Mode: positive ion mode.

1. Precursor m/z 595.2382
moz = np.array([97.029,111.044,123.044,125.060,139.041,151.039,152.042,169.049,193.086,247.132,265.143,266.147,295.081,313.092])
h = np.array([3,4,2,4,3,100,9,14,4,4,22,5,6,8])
ion = ["","C6H7O2+","","","","C8H7O3+","","C8H9O4+","C11H13O3+","C15H19O3+","C15H21O4+","","C14H15O7+","C14H17O8+"]
Best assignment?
Best ion formula, uncertain: C29H39O13+. (p = 0.81). Retention time: 181 s.

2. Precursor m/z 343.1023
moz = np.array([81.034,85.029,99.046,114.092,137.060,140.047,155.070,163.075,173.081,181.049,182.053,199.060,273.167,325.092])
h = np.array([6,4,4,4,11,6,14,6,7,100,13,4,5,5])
ion = ["C5H5O+","C4H5O2+","","","C8H9O2+","","C8H11O3+","C10H11O2+","C8H13O4+","C9H9O4+","","C9H11O5+","","C15H17O8+ (H2O lost)"]
Annotation?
Tentatively COc1cc(C(=O)OCC2OC(O)C(O)C(O)C2O)cc(OC)c1O or a related isomer (C15H20O10, [M+H-H2O]+). (p = 0.56). Retention time: 178 s.
Ranked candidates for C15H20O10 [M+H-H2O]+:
  56% COc1cc(C(=O)OCC2OC(O)C(O)C(O)C2O)cc(OC)c1O
  4% Benzoic acid + 1O, 2MeO, O-Hex, COc1cc(C(=O)OC2OC(CO)C(O)C(O)C2O)cc(OC)c1O
  40% not listed

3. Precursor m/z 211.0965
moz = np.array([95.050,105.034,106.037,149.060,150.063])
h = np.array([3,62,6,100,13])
ion = ["","C7H5O+ benzoyl","","C9H9O2+ (*CCOC(=O)c1ccccc1)",""]
Annotation?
[M+H]+ of C11H14O4, probably 2-(2-Hydroxyethoxy)ethyl benzoate, O=C(OCCOCCO)c1ccccc1. (p = 0.76). Retention time: 178 s.
Ranked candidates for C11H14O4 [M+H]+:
  76% 2-(2-Hydroxyethoxy)ethyl benzoate, O=C(OCCOCCO)c1ccccc1
  24% not listed

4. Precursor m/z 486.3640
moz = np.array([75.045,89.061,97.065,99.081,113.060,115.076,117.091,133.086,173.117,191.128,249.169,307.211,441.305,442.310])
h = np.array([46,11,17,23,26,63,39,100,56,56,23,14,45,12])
ion = ["C3H7O2+","","C6H9O+","C6H11O+","C6H9O2+","C6H11O2+","C6H13O2+","","C9H17O3+","C9H19O4+","C12H25O5+","","C21H45O9+ (C2H7N lost)",""]
Best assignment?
Best ion formula, uncertain: C23H52NO9+. (p = 0.65). Retention time: 182 s.

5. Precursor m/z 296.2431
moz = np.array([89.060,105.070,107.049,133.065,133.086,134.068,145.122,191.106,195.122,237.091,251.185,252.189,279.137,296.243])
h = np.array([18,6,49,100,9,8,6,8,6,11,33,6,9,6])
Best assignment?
Precursor loses C2H7N to 251.185. Small ions: 89.060 C4H9O2+. Possible markers: 89.060 (polyethylene glycol unit). Formula: undetermined. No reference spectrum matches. Retention time: 176 s.

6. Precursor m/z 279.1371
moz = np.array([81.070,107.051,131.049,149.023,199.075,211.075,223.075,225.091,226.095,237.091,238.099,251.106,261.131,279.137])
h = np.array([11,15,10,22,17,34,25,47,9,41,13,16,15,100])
ion = ["C6H9+","","C9H7O+","","C13H11O2+ (C6H8 lost)","C14H11O2+ (C5H8 lost)","C15H11O2+ (C4H8 lost)","C15H13O2+ (C4H6 lost)","","C16H13O2+ (C3H6 lost)","C16H14O2+•","C17H15O2+ (C2H4 lost)","","C19H19O2+ precursor"]
Identity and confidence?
Likely formula C19H18O2 ([M+H]+, ion C19H19O2+). (p = 0.88). Retention time: 179 s.
Ranked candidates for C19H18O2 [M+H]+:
  21% Oc1ccc2cc1-c1cc(ccc1O)CCC=CC=CC2
  8% Oc1ccc2cc1Oc1ccc(cc1)CCC=CC=CC2
  71% not listed

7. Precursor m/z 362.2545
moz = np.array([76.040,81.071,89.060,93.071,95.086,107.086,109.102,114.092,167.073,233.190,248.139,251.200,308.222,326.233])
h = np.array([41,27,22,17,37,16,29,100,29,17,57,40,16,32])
ion = ["C2H6NO2+","C6H9+","C4H9O2+","","C7H11+","C8H11+","C8H13+","C6H12NO+","","C16H25O+","","C16H27O2+","C18H30NO3+ (3 H2O lost)","C18H32NO4+ (2 H2O lost)"]
What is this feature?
Likely formula C18H35NO6 ([M+H]+, ion C18H36NO6+). This scan alone may not settle the call. (p = 0.88). Retention time: 173 s.
Ranked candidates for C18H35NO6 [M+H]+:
  15% O=C(O)CNC(=O)CCCCCCCC(O)C(O)CCCCCCO (in silico)
  85% not listed

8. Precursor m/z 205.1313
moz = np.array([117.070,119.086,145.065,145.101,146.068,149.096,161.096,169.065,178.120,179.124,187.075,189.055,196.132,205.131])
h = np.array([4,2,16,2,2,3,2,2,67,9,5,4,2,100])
ion = ["C9H9+ (CH9N2NaO lost)","","","","","C10H13O+ (H5N2Na lost)","","","C9H17NNaO+ (HCN lost)","","","","","C10H18N2NaO+ precursor"]
What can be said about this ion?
Best ion formula, uncertain: C10H18N2NaO+. (p = 0.85). Retention time: 176 s.

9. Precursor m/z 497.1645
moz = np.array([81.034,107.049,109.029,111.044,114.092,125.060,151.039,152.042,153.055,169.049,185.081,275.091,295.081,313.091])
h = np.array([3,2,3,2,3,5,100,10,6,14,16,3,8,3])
ion = ["","","","","","C7H9O2+","C8H7O3+","","C8H9O3+","C8H9O4+","C9H13O4+","","C14H15O7+",""]
What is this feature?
Tentatively COc1cc(C(=O)OCC2OC(Oc3cc(OC)c(OC)c(OC)c3)C(O)C(O)C2O)ccc1O or a related isomer (C23H28O12, [M+H]+). Likely class: Tannins. (p = 0.53). Retention time: 179 s.
Ranked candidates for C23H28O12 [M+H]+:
  53% COc1cc(C(=O)OCC2OC(Oc3cc(OC)c(OC)c(OC)c3)C(O)C(O)C2O)ccc1O
  47% not listed

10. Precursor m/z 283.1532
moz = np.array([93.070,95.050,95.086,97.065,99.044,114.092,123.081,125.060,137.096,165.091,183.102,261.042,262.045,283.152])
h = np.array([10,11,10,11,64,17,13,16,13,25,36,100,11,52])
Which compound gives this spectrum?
Precursor loses C6H10O4 to 137.096. Small ions: 114.092 C6H12NO+, 99.044 C5H7O2+, 97.065 C6H9O+, 95.086 C7H11+, 95.050 C6H7O+, 93.070 C7H9+. Formula: undetermined. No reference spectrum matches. Retention time: 168 s.

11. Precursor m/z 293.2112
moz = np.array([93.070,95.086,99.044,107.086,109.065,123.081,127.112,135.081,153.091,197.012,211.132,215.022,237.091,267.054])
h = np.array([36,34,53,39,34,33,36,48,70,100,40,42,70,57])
ion = ["C7H9+","C7H11+","C5H7O2+","C8H11+","C7H9O+","C8H11O+","C8H15O+","C9H11O+","C9H13O2+","","C12H19O3+ (C6H10 lost)","","",""]
What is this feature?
Likely formula C18H28O3 ([M+H]+, ion C18H29O3+). (p = 0.92). Retention time: 177 s.

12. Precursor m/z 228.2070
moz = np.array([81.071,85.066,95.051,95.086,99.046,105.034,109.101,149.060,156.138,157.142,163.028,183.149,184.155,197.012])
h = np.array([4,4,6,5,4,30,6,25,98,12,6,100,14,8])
ion = ["","","","C7H11+","","C7H5O+","C8H13+","","C9H18NO+ (C3H8N2 lost)","","","C10H19N2O+ (C2H7N lost)","",""]
What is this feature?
Best ion formula, uncertain: C12H26N3O+. This scan alone may not settle the call. (p = 0.84). Retention time: 176 s.

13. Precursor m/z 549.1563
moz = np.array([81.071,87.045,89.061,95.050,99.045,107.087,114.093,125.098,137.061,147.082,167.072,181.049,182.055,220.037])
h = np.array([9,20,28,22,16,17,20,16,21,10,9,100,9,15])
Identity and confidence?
The ion is C24H30NaO13+. This scan alone may not settle the call. Retention time: 177 s.

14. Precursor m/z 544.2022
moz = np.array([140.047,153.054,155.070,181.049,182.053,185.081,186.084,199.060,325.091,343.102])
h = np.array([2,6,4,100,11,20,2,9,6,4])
ion = ["","C8H9O3+","C8H11O3+","C9H9O4+","","C9H13O4+","","C9H11O5+","C15H17O8+","C15H19O9+"]
Which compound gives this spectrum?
Tentatively COc1cc(C(=O)OCC2OC(Oc3cc(OC)c(OC)c(OC)c3)C(O)C(O)C2O)cc(OC)c1O or a related isomer (C24H30O13, [M+NH4]+). (p = 0.53). Retention time: 175 s.
Ranked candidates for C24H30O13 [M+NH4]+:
  38% COc1cc(C(=O)OCC2OC(Oc3cc(OC)c(OC)c(OC)c3)C(O)C(O)C2O)cc(OC)c1O
  62% not listed

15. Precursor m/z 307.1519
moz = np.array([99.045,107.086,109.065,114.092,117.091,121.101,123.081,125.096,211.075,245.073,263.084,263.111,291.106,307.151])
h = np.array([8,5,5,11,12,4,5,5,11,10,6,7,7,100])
ion = ["C5H7O2+","C8H11+","C7H9O+","","C6H13O2+","C9H13+","C8H11O+","C8H13O+","","","","","","C15H24NaO5+ precursor"]
What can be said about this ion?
Likely formula C15H24O5 ([M+Na]+, ion C15H24NaO5+). This scan alone may not settle the call. (p = 0.89). Retention time: 168 s.

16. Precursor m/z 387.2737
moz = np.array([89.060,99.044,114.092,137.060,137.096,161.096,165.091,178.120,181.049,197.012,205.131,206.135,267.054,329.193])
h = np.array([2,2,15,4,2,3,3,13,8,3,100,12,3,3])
ion = ["","","C6H12NO+","","","","","C9H17NNaO+","","","C10H18N2NaO+","","",""]
Best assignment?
The ion is C20H36N4NaO2+. This scan alone may not settle the call. (p = 0.93). Retention time: 177 s.

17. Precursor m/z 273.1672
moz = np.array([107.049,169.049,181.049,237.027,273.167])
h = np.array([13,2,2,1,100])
ion = ["C7H7O+","","","","C12H26NaO5+ precursor"]
Identity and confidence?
[M+Na]+ of C12H26O5, probably Tetraethyleneglycol monobutyl ether, CCCCOCCOCCOCCOCCO. Another ion of the same compound would help confirm this. (p = 0.85). Retention time: 174 s.

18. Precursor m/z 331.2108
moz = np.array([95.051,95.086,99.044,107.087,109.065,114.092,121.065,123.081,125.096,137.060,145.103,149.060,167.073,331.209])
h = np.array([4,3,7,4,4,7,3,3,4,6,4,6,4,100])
ion = ["","C7H11+","C5H7O2+","","C7H9O+","C6H12NO+","C8H9O+","C8H11O+","C8H13O+","C8H9O2+","","C9H9O2+","","C13H27N6O4+ precursor"]
Best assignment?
Best ion formula, uncertain: C13H27N6O4+. This spectrum alone may not be enough to confirm it. (p = 0.53). Retention time: 178 s.

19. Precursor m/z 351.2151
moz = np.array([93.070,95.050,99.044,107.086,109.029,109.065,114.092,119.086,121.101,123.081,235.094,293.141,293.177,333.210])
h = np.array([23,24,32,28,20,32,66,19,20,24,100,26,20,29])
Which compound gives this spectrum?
Small ions: 121.101 C9H13+, 119.086 C9H11+, 114.092 C6H12NO+, 109.065 C7H9O+, 109.029 C6H5O2+, 107.086 C8H11+, 99.044 C5H7O2+, 95.050 C6H7O+, 93.070 C7H9+. Formula: undetermined. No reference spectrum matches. Retention time: 183 s.

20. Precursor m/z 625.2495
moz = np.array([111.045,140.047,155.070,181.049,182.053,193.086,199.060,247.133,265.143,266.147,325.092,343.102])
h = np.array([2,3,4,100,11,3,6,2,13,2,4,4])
ion = ["","","C8H11O3+","C9H9O4+","","","C9H11O5+","","C15H21O4+","","","C15H19O9+"]
What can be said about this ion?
Tentatively COc1cc(C(=O)OCC2OC(OC3CC4(C)COC(C)(C3)C4(O)C=CC(C)=CC(=O)O)C(O)C(O)C2O)cc(OC)c1O or a related isomer (C30H40O14, [M+H]+). (p = 0.64). Retention time: 178 s.
Ranked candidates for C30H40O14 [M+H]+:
  64% COc1cc(C(=O)OCC2OC(OC3CC4(C)COC(C)(C3)C4(O)C=CC(C)=CC(=O)O)C(O)C(O)C2O)cc(OC)c1O
  36% not listed

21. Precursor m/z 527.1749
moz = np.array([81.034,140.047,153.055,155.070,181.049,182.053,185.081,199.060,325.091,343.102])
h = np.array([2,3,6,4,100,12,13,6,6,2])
ion = ["","","C8H9O3+","C8H11O3+","C9H9O4+","","C9H13O4+","C9H11O5+","C15H17O8+",""]
Identity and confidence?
Tentatively COc1cc(C(=O)OCC2OC(Oc3cc(OC)c(OC)c(OC)c3)C(O)C(O)C2O)cc(OC)c1O or a related isomer (C24H30O13, [M+H]+). (p = 0.53). Retention time: 175 s.
Ranked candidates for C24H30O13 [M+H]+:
  12% COc1cc(C(=O)OCC2OC(Oc3cc(OC)c(OC)c(OC)c3)C(O)C(O)C2O)cc(OC)c1O
  4% COc1cc(OC)c(OC2OC(COC(=O)c3cc(OC)c(O)c(OC)c3)C(O)C(O)C2O)c(OC)c1 (in silico)
  84% not listed

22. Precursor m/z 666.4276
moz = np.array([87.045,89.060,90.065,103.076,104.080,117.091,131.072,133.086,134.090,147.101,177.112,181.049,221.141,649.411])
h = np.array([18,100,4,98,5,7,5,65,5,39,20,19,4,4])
ion = ["C4H7O2+","C4H9O2+","","C5H11O2+ (*CCOCCOC)","","C6H13O2+","","","","C7H15O3+ (*CCOCCOCCOC)","C8H17O4+","C9H9O4+","",""]
Best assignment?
[M+NH4]+ of C29H60O15, probably COCCOCCOCCOCCOCCOCCOCCOCCOCCOCCOCCOCCOCCOCCO. (p = 0.72). Retention time: 168 s.
Ranked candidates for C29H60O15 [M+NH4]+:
  72% COCCOCCOCCOCCOCCOCCOCCOCCOCCOCCOCCOCCOCCOCCO
  28% not listed

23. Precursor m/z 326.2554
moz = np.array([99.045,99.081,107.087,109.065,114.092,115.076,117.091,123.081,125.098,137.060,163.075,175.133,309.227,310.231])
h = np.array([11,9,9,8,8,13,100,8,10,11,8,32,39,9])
ion = ["C5H7O2+","C6H11O+","","C7H9O+","","C6H11O2+","C6H13O2+","C8H11O+","","C8H9O2+","","C9H19O3+","C15H33O6+ (NH3 lost)",""]
What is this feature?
Likely formula C15H32O6 ([M+NH4]+, ion C15H36NO6+). (p = 0.82). Retention time: 172 s.
Ranked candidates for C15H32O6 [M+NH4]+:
  24% OCCCOCCCOCCCOCCCOCCCO
  7% PPG (5), CC(O)COC(C)COC(C)COC(C)COC(C)CO
  69% not listed

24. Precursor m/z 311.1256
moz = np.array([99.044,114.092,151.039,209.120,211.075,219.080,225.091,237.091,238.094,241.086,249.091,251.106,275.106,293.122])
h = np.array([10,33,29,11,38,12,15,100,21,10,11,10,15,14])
ion = ["C5H7O2+","","C8H7O3+","","C14H11O2+","C16H11O+ (C3H8O3 lost)","C15H13O2+ (C4H6O2 lost)","C16H13O2+ (C3H6O2 lost)","","C15H13O3+ (C4H6O lost)","C17H13O2+ (C2H6O2 lost)","C17H15O2+ (C2H4O2 lost)","C19H15O2+ (2 H2O lost)",""]
Annotation?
Best ion formula, uncertain: C19H19O4+. This scan alone may not settle the call. (p = 0.59). Retention time: 166 s.
Ranked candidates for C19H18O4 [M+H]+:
  10% O=C1CCc2ccc(O)c(c2)-c2cc(ccc2O)CCC2OC12
  4% O=C1C=CCCc2ccc(O)c(c2)-c2cc(ccc2O)CC1O
  86% not listed

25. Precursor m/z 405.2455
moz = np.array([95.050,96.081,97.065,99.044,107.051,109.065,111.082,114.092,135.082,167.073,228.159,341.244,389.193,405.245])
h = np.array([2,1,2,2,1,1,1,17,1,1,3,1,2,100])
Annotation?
The ion is C18H38NaO8+. Another ion of the same compound would help confirm this. Retention time: 174 s.

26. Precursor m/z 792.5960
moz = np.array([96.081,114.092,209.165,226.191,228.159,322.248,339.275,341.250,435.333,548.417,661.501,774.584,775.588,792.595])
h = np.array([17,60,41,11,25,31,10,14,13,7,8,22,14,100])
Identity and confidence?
Precursor loses H2O to 774.584. Small ions: 114.092 C6H12NO+, 96.081 C6H10N+. Formula: undetermined. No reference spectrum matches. Retention time: 171 s.

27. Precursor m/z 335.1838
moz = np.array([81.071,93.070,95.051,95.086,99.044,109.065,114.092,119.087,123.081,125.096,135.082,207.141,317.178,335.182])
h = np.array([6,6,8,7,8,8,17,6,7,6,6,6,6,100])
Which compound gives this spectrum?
Best ion formula, uncertain: C17H28NaO5+. This scan alone may not settle the call. Retention time: 171 s.

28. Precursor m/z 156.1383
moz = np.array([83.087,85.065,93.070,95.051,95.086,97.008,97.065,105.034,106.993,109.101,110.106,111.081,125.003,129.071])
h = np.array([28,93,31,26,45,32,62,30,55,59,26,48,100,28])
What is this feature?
The ion is C9H18NO+. Retention time: 176 s.

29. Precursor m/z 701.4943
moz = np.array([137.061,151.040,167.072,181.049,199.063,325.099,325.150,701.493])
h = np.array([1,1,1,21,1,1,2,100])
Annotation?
[M+Na]+ of C36H66N6O6; best candidate, uncertain: O=C1CCCCCNC(=O)CCCCCNC(=O)CCCCCNC(=O)CCCCCNC(=O)CCCCCNC(=O)CCCCCN1. Another ion of the same compound would help confirm this. (p = 0.68). Retention time: 169 s.

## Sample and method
Listed for the study as a whole: Homo sapiens, environmental samples
Acquired on: Orbitrap (Q-Exactive)
Study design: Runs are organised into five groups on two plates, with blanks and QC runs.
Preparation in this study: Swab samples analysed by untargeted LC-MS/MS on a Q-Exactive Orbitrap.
Material: swab
MassIVE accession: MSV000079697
